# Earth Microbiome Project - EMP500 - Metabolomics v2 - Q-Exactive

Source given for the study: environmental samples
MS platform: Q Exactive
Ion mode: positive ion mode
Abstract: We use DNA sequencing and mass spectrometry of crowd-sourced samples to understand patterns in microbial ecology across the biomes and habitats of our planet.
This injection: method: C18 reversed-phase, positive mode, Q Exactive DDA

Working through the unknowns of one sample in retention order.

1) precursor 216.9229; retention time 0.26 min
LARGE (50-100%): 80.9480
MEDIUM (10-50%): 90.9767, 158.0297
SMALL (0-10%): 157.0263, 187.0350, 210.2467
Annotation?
Probably not a sample metabolite as such: salt cluster ion, C2H2O4ClNa4+. Estimated probability 0.97.

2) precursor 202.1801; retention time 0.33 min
LARGE (50-100%): 202.1800 [C11H24NO2+ (precursor)]
MEDIUM (10-50%): 102.0913 [C5H12NO+], 62.0604 [C2H8NO+]
SMALL (0-10%): 114.5116, 150.5121, 76.6539, 64.1766
Best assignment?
[M+H]+ of C11H23NO2; best candidate, uncertain: 4-Hydroxy-1-(2-hydroxyethyl)-2,2,6,6-tetramethylpiperidine, CC1(C)CC(O)CC(C)(C)N1CCO. Estimated probability 0.57.
Possible structures for C11H23NO2 [M+H]+ (probability): 4-Hydroxy-1-(2-hydroxyethyl)-2,2,6,6-tetramethylpiperidine, CC1(C)CC(O)CC(C)(C)N1CCO: 57%; not listed: 43%

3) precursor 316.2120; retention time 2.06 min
LARGE (50-100%): 102.0913 [C5H12NO+]
MEDIUM (10-50%): 316.2111 [C16H30NO5+ (precursor)], 123.1167 [C9H15+]
SMALL (0-10%): 81.0699 [C6H9+], 62.0604 [C2H8NO+], 128.1066 [C7H14NO+], 155.9733, 104.9496
Which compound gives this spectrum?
Ion C16H30NO5+, likely [M+H]+ of C16H29NO5; structure open. Class: Fatty Acyls. Estimated probability 0.89.
Possible structures for C16H29NO5 [M+H]+ (probability): COC(=O)CCC(=O)OCCN1C(C)(C)CC(O)CC1(C)C: 11%; CC1(C)CC(OC(=O)CCCC(=O)O)CC(C)(C)N1CCO (in silico): 3%; COC(=O)CCC(=O)OC1CC(C)(C)N(CCO)C(C)(C)C1 (in silico): 3%; not listed: 83%

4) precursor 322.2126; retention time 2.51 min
LARGE (50-100%): 322.2126 [C17H28N3O3+ (precursor)], 237.1598 [C13H21N2O2+ (loss of C4H7NO)], 98.0602 [C5H8NO+]
MEDIUM (10-50%): 152.1069 [C9H14NO+]
SMALL (0-10%): 72.0299
Best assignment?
Ion C17H28N3O3+, likely [M+H]+ of C17H27N3O3; structure open. Estimated probability 0.73.

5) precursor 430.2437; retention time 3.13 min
LARGE (50-100%): 216.1230 [C10H18NO4+]
MEDIUM (10-50%): 159.0653 [C7H11O4+ (piece *CCOC(=O)CCC(=O)OC)], 123.1168 [C9H15+], 430.2433 [C21H36NO8+ (precursor)], 115.0390 [C5H7O3+ (piece *C(=O)CCC(=O)OC)], 102.0914 [C5H12NO+]
SMALL (0-10%): 84.0809 [C5H10N+ tetrahydropyridinium (piperidine type)], 81.0701 [C6H9+], 176.0911 [C7H14NO4+], 99.0440 [C5H7O2+], 67.0545, 242.1393, 218.9203, 95.0854, 72.0851, 99.8772
What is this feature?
Likely COC(=O)CCC(=O)OCCN1C(C)(C)CC(OC(=O)CCC(=O)OC)CC1(C)C (C21H35NO8, [M+H]+). Estimated probability 0.77.
Possible structures for C21H35NO8 [M+H]+ (probability): COC(=O)CCC(=O)OCCN1C(C)(C)CC(OC(=O)CCC(=O)OC)CC1(C)C: 77%; not listed: 23%

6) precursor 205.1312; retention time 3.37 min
LARGE (50-100%): 205.1312 [C10H18N2NaO+ (precursor)], 178.1202 [C9H17NNaO+ (loss of HCN)]
MEDIUM (10-50%): 113.9638
SMALL (0-10%): 131.9741, 194.9265, 76.9324
Which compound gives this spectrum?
The ion is C10H18N2NaO+. A better scan would help confirm this. Estimated probability 0.93.

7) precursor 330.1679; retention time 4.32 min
LARGE (50-100%): 330.1677 [C17H25NNaO4+ (precursor)]
MEDIUM (10-50%): 162.0894 [C8H13NNaO+], 191.0677 [C9H12NaO3+]
SMALL (0-10%): 271.8237, 118.9347, 79.0573, 59.0622
Annotation?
Ion formula probably C17H25NNaO4+. Estimated probability 0.72.
Possible structures for C17H25NO4 [M+Na]+ (probability): 3-(3,4-dimethoxyphenyl)-N-(6-hydroxyhexyl)prop-2-enamide, COc1ccc(C=CC(=O)NCCCCCCO)cc1OC: 17%; not listed: 83%

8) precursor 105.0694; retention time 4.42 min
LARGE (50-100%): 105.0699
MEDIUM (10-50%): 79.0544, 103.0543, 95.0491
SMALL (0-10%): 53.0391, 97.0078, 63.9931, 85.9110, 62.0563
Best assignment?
The ion is C8H9+.

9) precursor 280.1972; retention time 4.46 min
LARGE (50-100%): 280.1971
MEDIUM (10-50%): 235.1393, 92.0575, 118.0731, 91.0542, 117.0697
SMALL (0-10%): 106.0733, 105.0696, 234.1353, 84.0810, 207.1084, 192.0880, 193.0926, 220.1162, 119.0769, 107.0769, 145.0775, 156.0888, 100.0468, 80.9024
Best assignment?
Losses from the precursor: C2H7N to 235.1393.

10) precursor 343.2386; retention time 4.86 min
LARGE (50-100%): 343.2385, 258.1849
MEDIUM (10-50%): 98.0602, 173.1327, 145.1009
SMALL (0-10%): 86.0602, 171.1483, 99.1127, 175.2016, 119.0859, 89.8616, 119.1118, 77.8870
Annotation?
Tentative formulas, best first: C21H31N2O2+, score 0.58. If right, neutral C21H30N2O2, [M+H]+. Under C21H31N2O2+: fragments: 258.1849 C17H24NO+, 173.1327 C13H17+, 171.1483 C9H19N2O+, 145.1009 C11H13+, 119.0859 C9H11+, 98.0602 C5H8NO+, 86.0602 C4H8NO+.

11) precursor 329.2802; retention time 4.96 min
LARGE (50-100%): 84.0809 [C5H10N+]
MEDIUM (10-50%): 130.0861 [C6H12NO2+], 266.2473 [C17H32NO+ (loss of CH5NO2)], 329.2803 [C18H37N2O3+ (precursor)]
SMALL (0-10%): 147.1124 [C6H15N2O2+], 71.0768
Which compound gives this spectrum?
Tentatively Lauroyl Lysine, CCCCCCCCCCCC(=O)NCCCCC(N)C(=O)O or a related isomer (C18H36N2O3, [M+H]+). Estimated probability 0.65.
Possible structures for C18H36N2O3 [M+H]+ (probability): Lauroyl Lysine, CCCCCCCCCCCC(=O)NCCCCC(N)C(=O)O: 65%; Lys-C12:0, CCCCCCCCCCCC(=O)NC(CCCCN)C(=O)O: 10%; not listed: 25%

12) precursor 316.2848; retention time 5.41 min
LARGE (50-100%): 316.2845 [C18H38NO3+ (precursor)], 87.0441 [C4H7O2+], 256.2635 [C16H34NO+ (loss of C2H4O2)]
MEDIUM (10-50%): 88.0757 [C4H10NO+], 102.0910 [C5H12NO+]
SMALL (0-10%): 73.0945, 127.0188
What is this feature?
Tentatively 2-[dodecyl(2-hydroxyethyl)amino]ethyl acetate, CCCCCCCCCCCCN(CCO)CCOC(C)=O or a related isomer (C18H37NO3, [M+H]+). Estimated probability 0.51.
Possible structures for C18H37NO3 [M+H]+ (probability): 2-[dodecyl(2-hydroxyethyl)amino]ethyl acetate, CCCCCCCCCCCCN(CCO)CCOC(C)=O: 35%; not listed: 65%

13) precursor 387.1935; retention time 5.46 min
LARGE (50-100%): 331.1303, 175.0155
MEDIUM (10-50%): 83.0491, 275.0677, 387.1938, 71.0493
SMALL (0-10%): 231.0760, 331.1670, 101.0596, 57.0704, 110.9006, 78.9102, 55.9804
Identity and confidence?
Ion formula probably C21H27N2O5+.

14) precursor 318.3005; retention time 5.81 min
LARGE (50-100%): 318.3002 [C18H40NO3+ (precursor)]
MEDIUM (10-50%): 270.2790 [C17H36NO+ (loss of CH4O2)], 88.0757 [C4H10NO+]
SMALL (0-10%): 74.0604 [C3H8NO+], 56.0500 [C3H6N+], 122.0810 [C4H12NO3+], 58.0658 [C3H8N+], 86.0604 [C4H8NO+], 118.0864 [C5H12NO2+], 112.9281, 58.9564
What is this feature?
Tentatively N,N-bis(2-hydroxyethyl)tetradecan-1-amine oxide, CCCCCCCCCCCCCC[N+]([O-])(CCO)CCO or a related isomer (C18H39NO3, [M+H]+). Estimated probability 0.67.
Possible structures for C18H39NO3 [M+H]+ (probability): N,N-bis(2-hydroxyethyl)tetradecan-1-amine oxide, CCCCCCCCCCCCCC[N+]([O-])(CCO)CCO: 67%; not listed: 33%

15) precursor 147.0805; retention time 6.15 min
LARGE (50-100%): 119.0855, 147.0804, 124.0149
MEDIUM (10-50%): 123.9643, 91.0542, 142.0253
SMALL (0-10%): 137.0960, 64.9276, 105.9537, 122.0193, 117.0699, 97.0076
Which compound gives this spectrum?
The ion is C10H11O+.
